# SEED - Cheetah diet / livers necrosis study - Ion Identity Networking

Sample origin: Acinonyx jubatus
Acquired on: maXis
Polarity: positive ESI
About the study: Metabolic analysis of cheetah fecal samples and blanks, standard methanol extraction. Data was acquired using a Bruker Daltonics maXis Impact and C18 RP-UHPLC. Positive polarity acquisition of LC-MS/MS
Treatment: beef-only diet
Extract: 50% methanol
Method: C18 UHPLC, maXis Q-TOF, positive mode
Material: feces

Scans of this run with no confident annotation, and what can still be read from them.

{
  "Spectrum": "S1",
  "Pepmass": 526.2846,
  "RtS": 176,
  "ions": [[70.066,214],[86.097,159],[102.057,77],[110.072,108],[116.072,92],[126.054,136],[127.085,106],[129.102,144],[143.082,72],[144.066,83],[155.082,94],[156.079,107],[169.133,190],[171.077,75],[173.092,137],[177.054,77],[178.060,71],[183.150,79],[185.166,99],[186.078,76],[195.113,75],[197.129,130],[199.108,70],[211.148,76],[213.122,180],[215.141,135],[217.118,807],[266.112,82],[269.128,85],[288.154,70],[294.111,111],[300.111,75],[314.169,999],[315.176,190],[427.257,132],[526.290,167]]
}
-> Low-mass fragments fit 173.092 C7H13N2O3+, 171.077 C7H11N2O3+, 144.066 C6H10NO3+, 129.102 C6H13N2O+, 86.097 C5H12N+.

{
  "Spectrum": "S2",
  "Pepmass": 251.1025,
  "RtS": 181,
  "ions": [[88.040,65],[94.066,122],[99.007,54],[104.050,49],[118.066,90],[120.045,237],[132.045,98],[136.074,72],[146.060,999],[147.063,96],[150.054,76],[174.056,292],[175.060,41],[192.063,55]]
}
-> Likely 2-acetamido-4-(2-aminophenyl)-4-oxobutanoic acid, CC(=O)NC(CC(=O)c1ccccc1N)C(=O)O (C12H14N2O4, [M+H]+). Class: Organooxygen compounds. Estimated probability 0.85.
Possible structures for C12H14N2O4 [M+H]+ (probability): 2-acetamido-4-(2-aminophenyl)-4-oxobutanoic acid, CC(=O)NC(CC(=O)c1ccccc1N)C(=O)O 85%; none of these 15%
Peaks: m/z 88.040 C3H6NO2+ (C9H9NO2 lost); m/z 94.066 C6H8N+ (C6H7NO4 lost); m/z 99.007 C4H3O3+ (C8H12N2O lost); m/z 104.050 C7H6N+ (C5H9NO4 lost); m/z 118.066 C8H8N+ (C4H7NO4 lost); m/z 120.045 C7H6NO+ (C5H9NO3 lost); m/z 132.045 C8H6NO+ (C4H9NO3 lost); m/z 146.060 C9H8NO+ (C3H7NO3 lost); m/z 150.054 C8H8NO2+ (C4H7NO2 lost); m/z 174.056 C10H8NO2+ (C2H7NO2 lost)

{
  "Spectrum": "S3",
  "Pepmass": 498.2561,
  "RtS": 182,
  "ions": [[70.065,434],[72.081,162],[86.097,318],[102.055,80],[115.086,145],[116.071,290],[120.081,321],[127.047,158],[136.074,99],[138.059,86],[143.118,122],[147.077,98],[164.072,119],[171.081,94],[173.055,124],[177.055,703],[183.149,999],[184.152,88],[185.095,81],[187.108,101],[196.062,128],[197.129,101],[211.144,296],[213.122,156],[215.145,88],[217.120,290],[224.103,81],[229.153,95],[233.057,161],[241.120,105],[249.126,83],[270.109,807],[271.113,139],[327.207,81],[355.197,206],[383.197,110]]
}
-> Best ion formula, uncertain: C22H36N5O8+. Estimated probability 0.54.
Peaks: m/z 70.065 C4H8N+; m/z 72.081 C4H10N+; m/z 86.097 C5H12N+; m/z 102.055 C4H8NO2+; m/z 115.086 C5H11N2O+; m/z 116.071 C5H10NO2+; m/z 120.081 C8H10N+; m/z 143.118 C7H15N2O+; m/z 147.077 C5H11N2O3+; m/z 171.081 C12H11O+; m/z 173.055 C6H9N2O4+; m/z 177.055 C10H9O3+; m/z 183.149 C10H19N2O+; m/z 185.095 C13H13O+; m/z 187.108 C8H15N2O3+; m/z 196.062 C10H6N5+; m/z 197.129 C10H17N2O2+; m/z 211.144 C11H19N2O2+; m/z 213.122 C8H15N5O2+•; m/z 224.103 C10H14N3O3+; m/z 270.109 C11H16N3O5+; m/z 327.207 C20H27N2O2+ (C2H9N3O6 lost); m/z 355.197 C16H27N4O5+ (C6H9NO3 lost)

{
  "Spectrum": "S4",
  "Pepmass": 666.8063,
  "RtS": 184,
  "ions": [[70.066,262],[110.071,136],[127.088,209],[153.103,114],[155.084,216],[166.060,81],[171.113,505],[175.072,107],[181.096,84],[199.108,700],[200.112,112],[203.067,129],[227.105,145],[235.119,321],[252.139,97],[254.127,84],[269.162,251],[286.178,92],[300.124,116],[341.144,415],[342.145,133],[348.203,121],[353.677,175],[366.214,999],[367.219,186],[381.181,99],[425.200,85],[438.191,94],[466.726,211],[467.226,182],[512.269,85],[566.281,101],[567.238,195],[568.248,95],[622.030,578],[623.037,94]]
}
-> Low-mass fragments fit 171.113 C8H15N2O2+, 153.103 C8H13N2O+.

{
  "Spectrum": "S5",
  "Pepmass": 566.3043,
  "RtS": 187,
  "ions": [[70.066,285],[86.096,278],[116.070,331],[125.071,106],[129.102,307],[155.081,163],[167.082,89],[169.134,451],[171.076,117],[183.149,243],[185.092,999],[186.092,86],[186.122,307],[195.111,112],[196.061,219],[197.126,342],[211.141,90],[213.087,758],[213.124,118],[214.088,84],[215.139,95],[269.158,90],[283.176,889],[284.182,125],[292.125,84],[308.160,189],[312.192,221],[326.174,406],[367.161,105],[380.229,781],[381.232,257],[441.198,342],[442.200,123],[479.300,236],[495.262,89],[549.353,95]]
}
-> Low-mass fragments fit 171.076 C7H11N2O3+, 155.081 C7H11N2O2+, 129.102 C6H13N2O+, 125.071 C6H9N2O+, 116.070 C5H10NO2+, 86.096 C5H12N+.

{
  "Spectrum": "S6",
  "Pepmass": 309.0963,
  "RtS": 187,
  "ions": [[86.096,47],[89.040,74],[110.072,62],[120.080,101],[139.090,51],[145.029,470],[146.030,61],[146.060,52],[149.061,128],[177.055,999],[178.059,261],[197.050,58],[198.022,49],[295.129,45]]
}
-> Losses from the precursor: C5H8O4 to 177.055. Low-mass fragments fit 110.072 C5H8N3+.

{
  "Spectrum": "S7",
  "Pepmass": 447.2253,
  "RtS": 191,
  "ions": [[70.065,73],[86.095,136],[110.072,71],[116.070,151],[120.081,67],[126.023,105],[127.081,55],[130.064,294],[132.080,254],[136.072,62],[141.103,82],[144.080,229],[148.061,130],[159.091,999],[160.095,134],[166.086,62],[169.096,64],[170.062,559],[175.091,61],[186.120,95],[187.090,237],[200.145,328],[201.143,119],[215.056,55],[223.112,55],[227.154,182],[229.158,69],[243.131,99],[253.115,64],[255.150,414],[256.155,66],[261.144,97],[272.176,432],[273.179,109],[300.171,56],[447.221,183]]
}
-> Best ion formula, uncertain: C25H32N2NaO4+. This ion alone may not settle the call.

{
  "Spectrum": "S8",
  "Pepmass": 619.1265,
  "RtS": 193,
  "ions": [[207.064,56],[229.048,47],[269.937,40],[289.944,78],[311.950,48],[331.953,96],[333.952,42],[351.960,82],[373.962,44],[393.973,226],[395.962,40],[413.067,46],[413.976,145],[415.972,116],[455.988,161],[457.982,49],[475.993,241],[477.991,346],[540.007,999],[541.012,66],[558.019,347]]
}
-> Reads as inorganic or metal-containing ion. Estimated probability 0.80.

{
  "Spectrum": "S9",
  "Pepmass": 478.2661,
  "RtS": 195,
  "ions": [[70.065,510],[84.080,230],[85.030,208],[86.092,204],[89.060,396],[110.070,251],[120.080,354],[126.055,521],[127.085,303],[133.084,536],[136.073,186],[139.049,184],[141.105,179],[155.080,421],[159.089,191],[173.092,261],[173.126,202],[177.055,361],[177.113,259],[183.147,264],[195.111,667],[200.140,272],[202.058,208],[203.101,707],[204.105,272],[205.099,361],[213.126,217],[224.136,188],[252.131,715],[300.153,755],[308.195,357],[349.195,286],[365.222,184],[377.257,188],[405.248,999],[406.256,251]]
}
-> Low-mass fragments fit 173.092 C7H13N2O3+, 126.055 C6H8NO2+, 89.060 C4H9O2+, 84.080 C5H10N+, 70.065 C4H8N+.

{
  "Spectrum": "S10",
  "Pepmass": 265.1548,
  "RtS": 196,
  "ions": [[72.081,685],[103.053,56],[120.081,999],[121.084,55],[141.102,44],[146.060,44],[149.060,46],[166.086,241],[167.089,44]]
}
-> Likely formula C14H20N2O3 ([M+H]+, ion C14H21N2O3+). Class: Carboxylic acids and derivatives. Estimated probability 1.00.
Possible structures for C14H20N2O3 [M+H]+ (probability): Valylphenylalanine, CC(C)C(N)C(=O)NC(Cc1ccccc1)C(=O)O 10%; none of these 90%
Peaks: m/z 72.081 C4H10N+ (C10H11NO3 lost); m/z 103.053 C8H7+ (C6H14N2O3 lost); m/z 120.081 C8H10N+ (C6H11NO3 lost); m/z 141.102 C7H13N2O+ (C7H8O2 lost); m/z 146.060 C9H8NO+ (C5H13NO2 lost); m/z 149.060 C9H9O2+ (C5H12N2O lost); m/z 166.086 C9H12NO2+ (C5H9NO lost)

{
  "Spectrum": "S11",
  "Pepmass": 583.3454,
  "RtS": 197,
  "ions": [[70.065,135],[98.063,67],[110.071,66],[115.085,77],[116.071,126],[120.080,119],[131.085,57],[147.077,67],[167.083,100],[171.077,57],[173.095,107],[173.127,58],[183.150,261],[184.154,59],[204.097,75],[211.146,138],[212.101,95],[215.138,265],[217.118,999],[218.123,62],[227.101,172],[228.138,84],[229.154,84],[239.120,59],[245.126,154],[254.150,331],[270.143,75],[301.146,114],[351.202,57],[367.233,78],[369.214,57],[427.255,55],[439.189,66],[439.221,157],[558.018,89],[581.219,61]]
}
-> Best ion formula, uncertain: C27H47N6O8+. Estimated probability 0.73.
Possible structures for C27H46N6O8 [M+H]+ (probability): CCC(C)C(NC(=O)C1CCCN1)C(=O)NCC(=O)NC(C(=O)N1CCCC1C(=O)NC(C(=O)O)C(C)O)C(C)C (in silico) 11%; none of these 89%
Peaks: m/z 70.065 C4H8N+; m/z 110.071 C5H8N3+; m/z 116.071 C5H10NO2+; m/z 120.080 C8H10N+; m/z 131.085 C10H11+; m/z 147.077 C5H11N2O3+; m/z 171.077 C7H11N2O3+; m/z 173.095 C10H11N3+•; m/z 183.150 C10H19N2O+; m/z 204.097 C7H14N3O4+; m/z 217.118 C9H17N2O4+; m/z 227.101 C8H13N5O3+•; m/z 228.138 C15H18NO+; m/z 254.150 C12H20N3O3+; m/z 301.146 C7H21N6O7+; m/z 367.233 C17H35O8+; m/z 369.214 C17H29N4O5+; m/z 427.255 C20H35N4O6+ (C7H12N2O2 lost); m/z 439.221 C22H33NO8+•

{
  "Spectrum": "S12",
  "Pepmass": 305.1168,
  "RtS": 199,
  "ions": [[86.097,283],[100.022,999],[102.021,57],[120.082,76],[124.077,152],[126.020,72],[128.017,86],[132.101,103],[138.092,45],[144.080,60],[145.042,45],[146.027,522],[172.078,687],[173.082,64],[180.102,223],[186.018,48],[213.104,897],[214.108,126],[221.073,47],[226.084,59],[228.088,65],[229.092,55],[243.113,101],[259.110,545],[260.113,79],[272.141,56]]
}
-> Likely formula C12H20N2O5S ([M+H]+, ion C12H21N2O5S+).

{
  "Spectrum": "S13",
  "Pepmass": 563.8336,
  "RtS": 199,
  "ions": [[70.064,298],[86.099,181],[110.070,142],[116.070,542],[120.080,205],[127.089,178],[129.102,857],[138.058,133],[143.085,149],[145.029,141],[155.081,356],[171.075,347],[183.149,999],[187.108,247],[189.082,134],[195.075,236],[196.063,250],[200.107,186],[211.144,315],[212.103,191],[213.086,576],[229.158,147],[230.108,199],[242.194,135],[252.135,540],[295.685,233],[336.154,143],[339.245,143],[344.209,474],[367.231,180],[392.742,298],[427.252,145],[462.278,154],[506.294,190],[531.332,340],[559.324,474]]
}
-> Low-mass fragments fit 143.085 C11H11+, 129.102 C6H13N2O+, 116.070 C5H10NO2+.

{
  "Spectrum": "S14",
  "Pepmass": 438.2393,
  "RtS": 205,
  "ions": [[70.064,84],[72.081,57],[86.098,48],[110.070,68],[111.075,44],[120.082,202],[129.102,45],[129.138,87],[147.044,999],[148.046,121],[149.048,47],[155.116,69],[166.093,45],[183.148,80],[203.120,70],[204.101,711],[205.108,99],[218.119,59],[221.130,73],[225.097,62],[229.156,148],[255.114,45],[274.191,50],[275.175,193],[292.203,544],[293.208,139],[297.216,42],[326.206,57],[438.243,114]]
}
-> [M+H]+ of C25H31N3O4; a weak lead is Dicoumaroyl Spermidine, O=C(C=Cc1ccc(O)cc1)NCCCCNCCCNC(=O)C=Cc1ccc(O)cc1 or something close to it. Estimated probability 0.60.
Possible structures for C25H31N3O4 [M+H]+ (probability): Dicoumaroyl Spermidine, O=C(C=Cc1ccc(O)cc1)NCCCCNCCCNC(=O)C=Cc1ccc(O)cc1 49%; O=C1CC(c2ccc(O)cc2)NCCCN(C(=O)C=Cc2ccc(O)cc2)CCCCN1 9%; O=C1CC(c2ccc(O)cc2)NCCCCN(C(=O)C=Cc2ccc(O)cc2)CCCN1 (in silico) 3%; none of these 39%
Peaks: m/z 72.081 C4H10N+; m/z 110.070 C5H8N3+; m/z 129.102 C6H13N2O+; m/z 129.138 C7H17N2+; m/z 147.044 C9H7O2+; m/z 183.148 C10H19N2O+; m/z 204.101 C12H14NO2+; m/z 274.191 C16H24N3O+ (C9H8O3 lost); m/z 275.175 C16H23N2O2+ (C9H9NO2 lost); m/z 292.203 C18H28O3+•; m/z 438.243 precursor

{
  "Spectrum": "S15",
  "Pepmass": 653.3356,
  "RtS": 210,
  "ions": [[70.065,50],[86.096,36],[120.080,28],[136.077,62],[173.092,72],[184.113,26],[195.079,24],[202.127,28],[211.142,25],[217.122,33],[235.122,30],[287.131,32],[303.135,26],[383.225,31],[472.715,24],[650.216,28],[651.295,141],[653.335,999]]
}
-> Low-mass fragments fit 173.092 C7H13N2O3+, 70.065 C4H8N+.

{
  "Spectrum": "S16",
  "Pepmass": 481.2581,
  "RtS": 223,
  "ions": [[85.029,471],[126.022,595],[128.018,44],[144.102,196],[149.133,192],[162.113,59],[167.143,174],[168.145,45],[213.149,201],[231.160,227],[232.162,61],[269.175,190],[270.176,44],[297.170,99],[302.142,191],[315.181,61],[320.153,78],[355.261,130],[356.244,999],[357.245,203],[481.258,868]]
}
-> Likely formula C21H40N2O8S ([M+H]+, ion C21H41N2O8S+). Class: Fatty Acyls. Estimated probability 0.96.
Possible structures for C21H40N2O8S [M+H]+ (probability): C[N+](C)(C)CC(CC(=O)[O-])OC(=O)CCCCCCCCCCC(=O)NCCS(=O)(=O)O (in silico) 22%; none of these 78%
Peaks: m/z 85.029 C4H5O2+; m/z 126.022 C2H8NO3S+; m/z 128.018 CH6NO6+; m/z 144.102 C7H14NO2+; m/z 149.133 C11H17+; m/z 162.113 C7H16NO3+; m/z 167.143 C11H19O+; m/z 213.149 C12H21O3+; m/z 269.175 C15H25O4+; m/z 297.170 C16H25O5+ (C5H16N2O3S lost); m/z 302.142 C14H24NO4S+ (C7H17NO4 lost); m/z 315.181 C16H27O6+ (C5H14N2O2S lost); m/z 320.153 C14H26NO5S+ (C7H15NO3 lost); m/z 481.258 precursor
